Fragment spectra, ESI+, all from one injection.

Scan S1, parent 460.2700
119.0854 999 C9H11+
135.0803 216 C9H11O+
107.0854 151 C8H11+
415.2106 80 C24H31O6+ (C2H7N lost)
69.0335 57 C4H5O+
91.0541 39
281.1377 38
129.0544 25
85.0284 24
83.0489 24
133.0645 21
Result: Ion formula probably C26H38NO6+. A better scan would help confirm this. (p = 0.62). tR 392 s.

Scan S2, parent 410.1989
236.0735 999 C12H14NO2S+
392.1880 281 C21H30NO4S+ (H2O lost)
221.0501 110 C11H11NO2S+•
208.0784 101 C11H14NOS+
193.0554 82
222.0582 70 C11H12NO2S+
95.0853 39
347.2206 35
220.0788 30
81.0697 30
204.0476 28
166.0680 26
194.0627 26
180.0840 25
67.0543 24
93.0696 21
176.0525 20
Result: Ion formula probably C21H32NO5S+. (p = 0.54). tR 392 s.
Candidates for C21H31NO5S [M+H]+, with the chance of each: 15-methoxylatrunculin B, COC1(C2CSC(=O)N2)CC2CC(CCC(C)C=CCCC(C)=CC(=O)O2)O1 0.12; COC1CCC(C)C=CCCC(C)=CC(=O)OC(CC(=O)C2CSC(=O)N2)C1 0.07; CC1=CC(=O)OC2CC(CCC(C)(C)C=CCC1)OC(O)(C1CSC(=O)N1)C2 0.06; CCC1C=CCCC(C)=CC(=O)OC2CC(CC1)OC(O)(C1CSC(=O)N1)C2 0.04; CC1=CC(=O)OC2CC(CCC(C)C=CCC1)OC(O)(C1CCSC(=O)N1)C2 0.04; none of these 0.67

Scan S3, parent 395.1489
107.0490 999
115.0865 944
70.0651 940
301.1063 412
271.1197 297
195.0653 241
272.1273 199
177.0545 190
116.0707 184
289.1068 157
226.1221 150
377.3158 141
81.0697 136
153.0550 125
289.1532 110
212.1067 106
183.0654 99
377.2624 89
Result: Low-mass fragments fit 153.0550 C8H9O3+, 116.0707 C5H10NO2+, 115.0865 C5H11N2O+, 107.0490 C7H7O+, 81.0697 C6H9+, 70.0651 C4H8N+. tR 392 s.

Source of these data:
Organism: Mus musculus
Mass spectrometer: Q Exactive
Title: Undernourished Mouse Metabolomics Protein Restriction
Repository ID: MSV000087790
